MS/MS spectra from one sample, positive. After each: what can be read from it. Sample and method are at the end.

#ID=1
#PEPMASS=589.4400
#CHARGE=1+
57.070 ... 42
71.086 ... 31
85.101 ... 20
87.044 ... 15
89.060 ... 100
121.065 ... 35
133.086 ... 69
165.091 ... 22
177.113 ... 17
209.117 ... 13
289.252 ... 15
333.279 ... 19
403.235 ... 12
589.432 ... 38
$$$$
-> Low-mass fragments fit 89.060 C4H9O2+, 87.044 C4H7O2+, 85.101 C6H13+, 71.086 C5H11+, 57.070 C4H9+. Commonly read as 89.060 (polyethylene glycol unit), though other structures fit. Candidate ion formulas, none certain: C31H61N2O8+ 0.11. It comes off at 4.9 min.

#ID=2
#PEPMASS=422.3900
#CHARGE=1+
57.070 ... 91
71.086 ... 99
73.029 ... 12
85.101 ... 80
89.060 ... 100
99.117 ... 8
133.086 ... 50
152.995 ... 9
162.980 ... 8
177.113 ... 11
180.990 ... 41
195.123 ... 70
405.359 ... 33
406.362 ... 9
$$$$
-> Low-mass fragments fit 99.117 C7H15+, 89.060 C4H9O2+, 85.101 C6H13+, 73.029 C3H5O2+, 71.086 C5H11+, 57.070 C4H9+. Commonly read as 89.060 (polyethylene glycol unit), though other structures fit. It comes off at 4.9 min.

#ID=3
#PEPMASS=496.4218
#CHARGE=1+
57.070 ... 29 = C4H9+
71.086 ... 33 = C5H11+
73.065 ... 4
85.101 ... 24 = C6H13+
87.044 ... 3
89.060 ... 100
90.063 ... 3
97.101 ... 3
99.117 ... 3
133.086 ... 60
177.112 ... 17
283.175 ... 19 = C12H27O7+
479.394 ... 8 = C26H55O7+ (loss of NH3)
480.398 ... 3
$$$$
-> [M+NH4]+ of C26H54O7; a weak lead is 3,6,9,12,15,18-Hexaoxadotriacontan-1-ol, CCCCCCCCCCCCCCOCCOCCOCCOCCOCCOCCO or something close to it. Confidence 0.58. It comes off at 4.9 min.
Ranked candidates for C26H54O7 [M+NH4]+: 3,6,9,12,15,18-Hexaoxadotriacontan-1-ol, CCCCCCCCCCCCCCOCCOCCOCCOCCOCCOCCO: 0.58; other: 0.42

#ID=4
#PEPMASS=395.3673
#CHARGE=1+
57.070 ... 41 = C4H9+
69.070 ... 34 = C5H9+
71.086 ... 43 = C5H11+
81.070 ... 91 = C6H9+
85.101 ... 31 = C6H13+
95.086 ... 50 = C7H11+
105.070 ... 31 = C8H9+
107.086 ... 27 = C8H11+
109.101 ... 31 = C8H13+
133.101 ... 58 = C10H13+
145.101 ... 88 = C11H13+
147.117 ... 47 = C11H15+
159.117 ... 79 = C12H15+
395.367 ... 100 = C29H47+ precursor
$$$$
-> Likely formula C29H50O2 ([M+H-2H2O]+, ion C29H47+). Confidence 0.86. It comes off at 4.9 min.

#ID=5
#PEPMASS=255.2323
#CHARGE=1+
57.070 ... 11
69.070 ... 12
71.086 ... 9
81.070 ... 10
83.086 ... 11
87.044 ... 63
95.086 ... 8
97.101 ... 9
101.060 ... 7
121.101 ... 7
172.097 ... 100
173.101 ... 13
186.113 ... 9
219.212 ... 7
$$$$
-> The ion is C16H31O2+. Some main peaks are unassigned, so the spectrum may be mixed. It comes off at 4.9 min.

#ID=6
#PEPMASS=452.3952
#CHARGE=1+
57.070 ... 28 = C4H9+
71.086 ... 32 = C5H11+
85.101 ... 22 = C6H13+
89.060 ... 100
90.063 ... 4
133.086 ... 59
134.089 ... 4
151.097 ... 5 = C6H15O4+
177.113 ... 11
195.123 ... 3
239.149 ... 33 = C10H23O6+
240.153 ... 4
435.369 ... 14 = C24H51O6+ (loss of NH3)
436.372 ... 4
$$$$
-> [M+NH4]+ of C24H50O6; a weak lead is CCCCCCCCCCCCCCOCCOCCOCCOCCOCCO or something close to it. Confidence 0.55. It comes off at 4.9 min.
Ranked candidates for C24H50O6 [M+NH4]+: CCCCCCCCCCCCCCOCCOCCOCCOCCOCCO: 0.55; other: 0.45

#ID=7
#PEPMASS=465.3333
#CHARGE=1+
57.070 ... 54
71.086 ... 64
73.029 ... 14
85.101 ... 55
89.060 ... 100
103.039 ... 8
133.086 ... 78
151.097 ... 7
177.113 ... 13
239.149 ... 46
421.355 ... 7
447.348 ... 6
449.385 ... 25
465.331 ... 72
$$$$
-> Low-mass fragments fit 103.039 C4H7O3+, 89.060 C4H9O2+, 85.101 C6H13+, 73.029 C3H5O2+, 71.086 C5H11+, 57.070 C4H9+. Commonly read as 89.060 (polyethylene glycol unit), though other structures fit. Candidate ion formulas, none certain: C24H50O6P+ 0.29. It comes off at 4.9 min.

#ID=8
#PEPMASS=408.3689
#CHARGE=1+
57.070 ... 28 = C4H9+
71.086 ... 33 = C5H11+
85.101 ... 22 = C6H13+
89.060 ... 100
90.063 ... 4
99.117 ... 3
107.070 ... 8 = C4H11O3+
133.086 ... 46
151.097 ... 7 = C6H15O4+
177.113 ... 11
195.123 ... 60 = C8H19O5+
196.126 ... 5
391.343 ... 23 = C22H47O5+ (loss of NH3)
392.346 ... 6
$$$$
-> [M+NH4]+ of C22H46O5; a weak lead is 2-[2-[2-(2-tetradecoxyethoxy)ethoxy]ethoxy]ethanol, CCCCCCCCCCCCCCOCCOCCOCCOCCO or something close to it. Likely class: Organooxygen compounds. Confidence 0.69. It comes off at 4.9 min.
Ranked candidates for C22H46O5 [M+NH4]+: 2-[2-[2-(2-tetradecoxyethoxy)ethoxy]ethoxy]ethanol, CCCCCCCCCCCCCCOCCOCCOCCOCCO: 0.69; other: 0.31

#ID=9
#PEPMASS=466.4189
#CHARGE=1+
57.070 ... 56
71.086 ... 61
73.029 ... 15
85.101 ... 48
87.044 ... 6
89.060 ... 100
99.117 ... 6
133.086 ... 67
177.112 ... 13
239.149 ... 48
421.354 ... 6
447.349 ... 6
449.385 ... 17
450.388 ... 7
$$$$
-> Low-mass fragments fit 99.117 C7H15+, 89.060 C4H9O2+, 87.044 C4H7O2+, 85.101 C6H13+, 73.029 C3H5O2+, 71.086 C5H11+, 57.070 C4H9+. Commonly read as 89.060 (polyethylene glycol unit), though other structures fit. It comes off at 4.9 min.

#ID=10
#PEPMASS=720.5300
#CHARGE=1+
57.070 ... 33 = C4H9+
71.086 ... 26 = C5H11+
85.101 ... 18 = C6H13+
87.044 ... 22 = C4H7O2+
89.060 ... 100
121.065 ... 12 = C8H9O+
133.086 ... 68
135.081 ... 8 = C9H11O+
147.081 ... 9 = C10H11O+
163.112 ... 7 = C11H15O+
165.092 ... 11 = C10H13O2+
177.113 ... 17
289.253 ... 9 = C20H33O+
333.279 ... 19 = C22H37O2+
$$$$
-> Ion formula probably C38H74NO11+. Confidence 0.55. It comes off at 4.9 min.
Ranked candidates for C38H70O11 [M+NH4]+: CCCCCCCCCCCCc1ccc(OCCOCCOCCOCCOCCOCCOCCOCCOCCOCCO)cc1 (in silico): 0.22; other: 0.78

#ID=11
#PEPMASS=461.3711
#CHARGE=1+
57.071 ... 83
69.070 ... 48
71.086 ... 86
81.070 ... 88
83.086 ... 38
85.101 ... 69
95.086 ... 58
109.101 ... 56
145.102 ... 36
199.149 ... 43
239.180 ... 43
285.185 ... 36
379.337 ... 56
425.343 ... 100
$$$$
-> Low-mass fragments fit 145.102 C11H13+, 109.101 C8H13+, 95.086 C7H11+, 85.101 C6H13+, 83.086 C6H11+, 81.070 C6H9+, 71.086 C5H11+, 69.070 C5H9+, 57.071 C4H9+. It comes off at 5.0 min.

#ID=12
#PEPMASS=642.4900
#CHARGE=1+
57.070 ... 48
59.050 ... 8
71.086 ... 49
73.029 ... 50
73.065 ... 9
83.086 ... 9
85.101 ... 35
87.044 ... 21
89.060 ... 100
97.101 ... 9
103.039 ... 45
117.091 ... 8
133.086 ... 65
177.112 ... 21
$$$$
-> Low-mass fragments fit 103.039 C4H7O3+, 97.101 C7H13+, 89.060 C4H9O2+, 87.044 C4H7O2+, 85.101 C6H13+, 83.086 C6H11+, 73.065 C4H9O+, 73.029 C3H5O2+, 71.086 C5H11+, 59.050 C3H7O+, 57.070 C4H9+. Commonly read as 89.060 (polyethylene glycol unit), though other structures fit. Candidate ion formulas, none certain: C36H68NO8+ 0.20. It comes off at 5.0 min.

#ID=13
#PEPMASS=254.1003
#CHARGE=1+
57.070 ... 4
69.070 ... 3
81.070 ... 3
83.086 ... 3
86.060 ... 3
87.044 ... 60 = C4H7O2+
88.047 ... 3
95.086 ... 4 = C7H11+
101.060 ... 6 = C5H9O2+
172.097 ... 100 = C8H14NO3+ (loss of C2H3NaO2)
173.101 ... 8
186.113 ... 9 = C9H16NO3+ (loss of CHNaO2)
194.079 ... 6 = C8H13NNaO3+ (loss of C2H4O2)
254.100 ... 13 = C10H17NNaO5+ precursor
$$$$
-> [M+Na]+ of C10H17NO5; best candidate, uncertain: 2-[acetyl(2-acetyloxyethyl)amino]ethyl acetate, CC(=O)OCCN(CCOC(C)=O)C(C)=O. Confidence 0.64. It comes off at 5.0 min.
Ranked candidates for C10H17NO5 [M+Na]+: 2-[acetyl(2-acetyloxyethyl)amino]ethyl acetate, CC(=O)OCCN(CCOC(C)=O)C(C)=O: 0.64; other: 0.36

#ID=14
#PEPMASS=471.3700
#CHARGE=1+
57.070 ... 12 = C4H9+
81.070 ... 17 = C6H9+
89.060 ... 13
95.086 ... 26 = C7H11+
109.101 ... 14 = C8H13+
121.102 ... 16 = C9H13+
161.133 ... 25 = C12H17+
191.180 ... 14 = C14H23+
369.316 ... 24 = C26H41O+
381.316 ... 13 = C27H41O+ (loss of H10O5)
411.327 ... 59
412.329 ... 17
427.322 ... 52
471.370 ... 100 = C27H51O6+ precursor
$$$$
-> Ion formula probably C27H51O6+. Another ion of the same compound would help confirm this. Confidence 0.50. It comes off at 5.0 min.

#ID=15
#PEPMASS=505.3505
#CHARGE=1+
57.071 ... 8 = C4H9+
59.050 ... 6 = C3H7O+
71.086 ... 6 = C5H11+
81.070 ... 5 = C6H9+
87.044 ... 5 = C4H7O2+
89.060 ... 8
95.086 ... 4 = C7H11+
101.060 ... 11 = C5H9O2+
109.102 ... 4 = C8H13+
133.086 ... 4
199.096 ... 4 = C10H15O4+
201.112 ... 8 = C10H17O4+
465.337 ... 9
505.351 ... 100 = C30H49O6+ precursor
$$$$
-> Ion formula probably C30H49O6+. This scan alone may not settle the call. Confidence 0.68. It comes off at 5.0 min.

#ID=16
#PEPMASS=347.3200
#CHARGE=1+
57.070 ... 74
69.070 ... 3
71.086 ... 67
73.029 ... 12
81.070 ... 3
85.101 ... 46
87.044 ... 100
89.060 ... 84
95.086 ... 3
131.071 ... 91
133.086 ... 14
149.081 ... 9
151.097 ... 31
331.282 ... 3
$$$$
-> Low-mass fragments fit 89.060 C4H9O2+, 87.044 C4H7O2+, 85.101 C6H13+, 73.029 C3H5O2+, 71.086 C5H11+, 57.070 C4H9+. Commonly read as 89.060 (polyethylene glycol unit), though other structures fit. It comes off at 5.0 min.

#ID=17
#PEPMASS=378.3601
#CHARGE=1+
57.070 ... 84 = C4H9+
71.086 ... 97 = C5H11+
73.029 ... 45 = C3H5O2+
85.101 ... 68 = C6H13+
86.105 ... 6
89.060 ... 93
99.117 ... 8 = C7H15+
103.039 ... 7 = C4H7O3+
107.070 ... 9 = C4H11O3+
133.086 ... 28
151.097 ... 100 = C6H15O4+
179.091 ... 7
337.104 ... 6
361.337 ... 10
$$$$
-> [M+NH4]+ of C21H44O4; a weak lead is 2-[2-(2-pentadecoxyethoxy)ethoxy]ethanol, CCCCCCCCCCCCCCCOCCOCCOCCO or something close to it. Likely class: Organooxygen compounds. Confidence 0.69. It comes off at 5.0 min.
Ranked candidates for C21H44O4 [M+NH4]+: 2-[2-(2-pentadecoxyethoxy)ethoxy]ethanol, CCCCCCCCCCCCCCCOCCOCCOCCO: 0.69; other: 0.31

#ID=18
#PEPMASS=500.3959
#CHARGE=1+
57.070 ... 46 = C4H9+
71.086 ... 38 = C5H11+
85.101 ... 30 = C6H13+
89.060 ... 100
121.065 ... 83 = C8H9O+
133.086 ... 73
147.081 ... 10 = C10H11O+
165.091 ... 57 = C10H13O2+
209.118 ... 21 = C12H17O3+
289.253 ... 11
315.181 ... 93 = C16H27O6+
316.184 ... 15
333.279 ... 13
483.369 ... 12 = C28H51O6+ (loss of NH3)
$$$$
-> [M+NH4]+ of C28H50O6; a weak lead is CCCCCCCCCCCCc1ccc(OCCOCCOCCOCCOCCO)cc1 or something close to it. Likely class: Benzene and substituted derivatives. Confidence 0.51. It comes off at 5.0 min.
Ranked candidates for C28H50O6 [M+NH4]+: CCCCCCCCCCCCc1ccc(OCCOCCOCCOCCOCCO)cc1: 0.17; CCCCCCCCCC(C)(C)c1ccc(OCCOCCOCCOCCOCCO)cc1 (in silico): 0.05; other: 0.78

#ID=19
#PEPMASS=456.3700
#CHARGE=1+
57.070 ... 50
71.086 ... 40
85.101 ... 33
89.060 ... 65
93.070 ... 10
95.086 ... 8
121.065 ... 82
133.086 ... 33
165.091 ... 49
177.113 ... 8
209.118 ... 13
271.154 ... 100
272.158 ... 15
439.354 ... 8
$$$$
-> Low-mass fragments fit 95.086 C7H11+, 93.070 C7H9+, 89.060 C4H9O2+, 85.101 C6H13+, 71.086 C5H11+, 57.070 C4H9+. Commonly read as 89.060 (polyethylene glycol unit), though other structures fit. It comes off at 5.0 min.

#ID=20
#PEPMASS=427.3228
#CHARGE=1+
57.070 ... 38 = C4H9+
69.070 ... 33 = C5H9+
81.070 ... 62 = C6H9+
83.086 ... 36 = C6H11+
95.086 ... 61 = C7H11+
99.044 ... 47 = C5H7O2+
109.101 ... 56 = C8H13+
121.101 ... 33 = C9H13+
127.076 ... 37 = C7H11O2+
133.101 ... 36 = C10H13+
175.112 ... 46 = C12H15O+
193.122 ... 40 = C12H17O2+
340.276 ... 81 = C24H36O+•
381.316 ... 100 = C27H41O+ (loss of CH2O2)
$$$$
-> Ion formula probably C28H43O3+. This scan alone may not settle the call. Confidence 0.79. It comes off at 5.0 min.

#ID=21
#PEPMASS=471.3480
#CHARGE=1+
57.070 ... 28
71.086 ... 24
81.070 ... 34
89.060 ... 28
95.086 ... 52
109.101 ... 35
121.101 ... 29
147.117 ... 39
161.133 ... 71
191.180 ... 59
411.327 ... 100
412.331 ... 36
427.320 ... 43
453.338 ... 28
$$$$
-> Mass differences fit H2O to 453.338, C2H4O2 to 411.327. Low-mass fragments fit 161.133 C12H17+, 147.117 C11H15+, 121.101 C9H13+, 109.101 C8H13+, 95.086 C7H11+, 89.060 C4H9O2+, 81.070 C6H9+, 71.086 C5H11+, 57.070 C4H9+. Commonly read as 89.060 (polyethylene glycol unit), though other structures fit. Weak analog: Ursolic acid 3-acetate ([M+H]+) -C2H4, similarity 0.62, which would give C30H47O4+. It comes off at 5.0 min.

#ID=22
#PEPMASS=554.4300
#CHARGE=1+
57.070 ... 36 = C4H9+
69.070 ... 6 = C5H9+
71.086 ... 40 = C5H11+
73.029 ... 49 = C3H5O2+
73.065 ... 6 = C4H9O+
83.086 ... 6 = C6H11+
85.101 ... 29 = C6H13+
87.044 ... 6 = C4H7O2+
89.060 ... 100 = C4H9O2+
97.101 ... 8 = C7H13+
133.086 ... 64 = C6H13O3+
163.076 ... 8 = C10H11O2+
177.112 ... 19 = C8H17O4+
327.202 ... 18 = C14H31O8+
$$$$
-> Ion formula probably C28H60NO9+. This scan alone may not settle the call. Confidence 0.71. It comes off at 5.0 min.
Ranked candidates for C28H56O9 [M+NH4]+: CCCCCCCCCCCCCC(=O)OCCOCCOCCOCCOCCOCCOCCO: 0.16; other: 0.84

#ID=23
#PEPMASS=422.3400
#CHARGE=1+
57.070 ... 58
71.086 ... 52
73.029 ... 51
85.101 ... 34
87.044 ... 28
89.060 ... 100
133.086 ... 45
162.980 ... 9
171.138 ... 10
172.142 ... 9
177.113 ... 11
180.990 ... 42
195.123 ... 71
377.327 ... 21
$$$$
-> Low-mass fragments fit 89.060 C4H9O2+, 87.044 C4H7O2+, 85.101 C6H13+, 73.029 C3H5O2+, 71.086 C5H11+, 57.070 C4H9+. Commonly read as 89.060 (polyethylene glycol unit), though other structures fit. It comes off at 5.0 min.

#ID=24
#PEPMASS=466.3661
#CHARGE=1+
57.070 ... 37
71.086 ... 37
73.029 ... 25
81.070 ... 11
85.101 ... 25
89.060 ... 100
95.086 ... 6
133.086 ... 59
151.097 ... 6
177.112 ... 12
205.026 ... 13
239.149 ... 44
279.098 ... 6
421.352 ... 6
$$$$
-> Low-mass fragments fit 95.086 C7H11+, 89.060 C4H9O2+, 85.101 C6H13+, 81.070 C6H9+, 73.029 C3H5O2+, 71.086 C5H11+, 57.070 C4H9+. Commonly read as 89.060 (polyethylene glycol unit), though other structures fit. It comes off at 5.0 min.

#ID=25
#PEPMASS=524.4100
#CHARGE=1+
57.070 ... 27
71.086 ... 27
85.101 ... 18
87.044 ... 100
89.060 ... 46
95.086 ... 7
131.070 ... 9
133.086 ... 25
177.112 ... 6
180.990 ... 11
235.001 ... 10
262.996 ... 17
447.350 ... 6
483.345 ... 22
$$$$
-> Low-mass fragments fit 95.086 C7H11+, 89.060 C4H9O2+, 87.044 C4H7O2+, 85.101 C6H13+, 71.086 C5H11+, 57.070 C4H9+. Commonly read as 89.060 (polyethylene glycol unit), though other structures fit. Candidate ion formulas, none certain: C27H59NO6P+ 0.13. It comes off at 5.0 min.

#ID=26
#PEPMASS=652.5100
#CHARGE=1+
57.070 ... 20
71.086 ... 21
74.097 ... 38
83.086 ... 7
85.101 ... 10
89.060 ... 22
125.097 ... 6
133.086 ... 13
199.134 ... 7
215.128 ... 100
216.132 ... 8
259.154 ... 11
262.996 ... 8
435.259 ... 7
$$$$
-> Low-mass fragments fit 133.086 C6H13O3+, 125.097 C8H13O+, 89.060 C4H9O2+, 85.101 C6H13+, 83.086 C6H11+, 74.097 C4H12N+, 71.086 C5H11+, 57.070 C4H9+. Commonly read as 89.060 (polyethylene glycol unit), though other structures fit. It comes off at 5.0 min.

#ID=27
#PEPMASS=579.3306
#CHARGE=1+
152.995 ... 18 = C3H6O5P+
162.979 ... 18 = C4H4O5P+
180.990 ... 99 = C4H6O6P+
191.011 ... 7 = C6H8O5P+
216.990 ... 11 = C7H6O6P+
219.006 ... 16 = C7H8O6P+
235.001 ... 53 = C7H8O7P+
237.053 ... 13 = C8H14O6P+
244.985 ... 20 = C8H6O7P+
262.995 ... 100 = C8H8O8P+
263.999 ... 7
319.058 ... 18
375.121 ... 7
449.194 ... 9 = C20H34O9P+
$$$$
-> Ion formula probably C28H52O10P+. Confidence 0.67. It comes off at 5.1 min.

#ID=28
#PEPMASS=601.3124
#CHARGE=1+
177.029 ... 11 = C4H11NaO4P+
179.068 ... 35 = C8H12NaO3+
213.029 ... 10 = C7H11NaO4P+
259.034 ... 49 = C8H13NaO6P+
315.097 ... 63 = C12H21NaO6P+
316.101 ... 7
443.182 ... 5 = C19H33NaO8P+
471.177 ... 7 = C20H33NaO9P+
499.243 ... 19
500.247 ... 5
527.239 ... 17 = C24H41NaO9P+ (loss of C4H10O)
528.243 ... 4
545.249 ... 10 = C24H43NaO10P+ (loss of C4H8)
601.313 ... 100 = C28H51NaO10P+ precursor
$$$$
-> Likely formula C28H51O10P ([M+Na]+, ion C28H51NaO10P+). Confidence 0.84. It comes off at 5.1 min.

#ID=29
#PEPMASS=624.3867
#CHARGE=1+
152.995 ... 9 = C3H6O5P+
162.979 ... 12 = C4H4O5P+
180.990 ... 84 = C4H6O6P+
219.006 ... 13 = C7H8O6P+
235.001 ... 38 = C7H8O7P+
237.053 ... 17 = C8H14O6P+
244.985 ... 18 = C8H6O7P+
262.995 ... 100 = C8H8O8P+
263.999 ... 8
293.115 ... 9 = C12H22O6P+
319.058 ... 19 = C12H16O8P+
375.121 ... 11
393.132 ... 7
449.194 ... 21
$$$$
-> Ion formula probably C30H59NO10P+. Confidence 0.67. It comes off at 5.1 min.

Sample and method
Organism or sample type: Homo sapiens
Instrument: Q Exactive
Sample: extract: ethanol-water (9:1); method: C18 reverse phase, positive ESI, Q Exactive; material: arm skin swab; time: day 3
Accession: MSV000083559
